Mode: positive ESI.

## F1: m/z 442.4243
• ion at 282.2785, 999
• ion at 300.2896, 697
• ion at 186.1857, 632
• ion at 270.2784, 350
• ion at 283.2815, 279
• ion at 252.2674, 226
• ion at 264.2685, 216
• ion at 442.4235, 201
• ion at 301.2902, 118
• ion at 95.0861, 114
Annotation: Tentatively the lipid Cer 27:0;O2 (C27H55NO3, [M+H]+). (p = 0.70). Retention time: 7.7 min.
Peaks:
m/z 442.4235 C27H56NO3+ precursor
m/z 300.2896 C18H38NO2+
m/z 282.2785 C18H36NO+
m/z 270.2784 C17H36NO+
m/z 252.2674 C17H34N+
m/z 186.1857 C11H24NO+
m/z 95.0861 C7H11+

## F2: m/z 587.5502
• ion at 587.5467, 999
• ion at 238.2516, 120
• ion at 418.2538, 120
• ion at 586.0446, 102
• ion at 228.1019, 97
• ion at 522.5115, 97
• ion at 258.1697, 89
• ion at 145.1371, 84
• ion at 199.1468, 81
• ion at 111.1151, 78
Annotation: Best ion formula, uncertain: C38H71N2O2+. Another ion of the same compound would help confirm this. Retention time: 7.6 min.

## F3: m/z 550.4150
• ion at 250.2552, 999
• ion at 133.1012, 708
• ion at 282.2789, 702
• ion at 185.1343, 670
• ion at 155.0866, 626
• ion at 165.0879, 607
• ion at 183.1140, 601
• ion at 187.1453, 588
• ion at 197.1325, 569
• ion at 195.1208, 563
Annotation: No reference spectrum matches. No formula scored well. Small ions: 133.1012 C10H13+. Retention time: 7.8 min.

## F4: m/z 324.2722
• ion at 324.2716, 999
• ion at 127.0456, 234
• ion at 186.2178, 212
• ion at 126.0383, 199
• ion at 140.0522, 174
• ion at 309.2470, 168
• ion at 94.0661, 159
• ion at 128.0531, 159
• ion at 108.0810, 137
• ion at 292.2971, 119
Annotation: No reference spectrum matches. No formula scored well. Small ions: 108.0810 C7H10N+. Retention time: 7.5 min.

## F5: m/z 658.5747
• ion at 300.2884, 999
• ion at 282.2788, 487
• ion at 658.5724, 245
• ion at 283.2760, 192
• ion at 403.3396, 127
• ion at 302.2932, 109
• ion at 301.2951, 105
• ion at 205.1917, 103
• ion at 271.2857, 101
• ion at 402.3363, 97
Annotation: Tentatively the lipid Cer 42:5;O3 (C42H75NO4, [M+H]+). (p = 0.59). Retention time: 5.2 min.
Peaks:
m/z 658.5724 C42H76NO4+ precursor
m/z 402.3363 C26H44NO2+
m/z 300.2884 C18H38NO2+
m/z 282.2788 C18H36NO+

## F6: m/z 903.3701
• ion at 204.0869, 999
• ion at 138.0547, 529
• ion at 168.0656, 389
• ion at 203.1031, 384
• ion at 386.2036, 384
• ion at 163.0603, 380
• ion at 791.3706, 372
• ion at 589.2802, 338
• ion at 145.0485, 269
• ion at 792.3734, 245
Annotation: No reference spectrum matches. No formula scored well. Small ions: 168.0656 C8H10NO3+, 138.0547 C7H8NO2+. Retention time: 1.5 min.

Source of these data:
Source: Mus musculus
Mass spectrometer: impact
Genotype: ApoE knockout
Material: feces
Title: ApoE-Knockout Mice Hypoxia Antibiotics
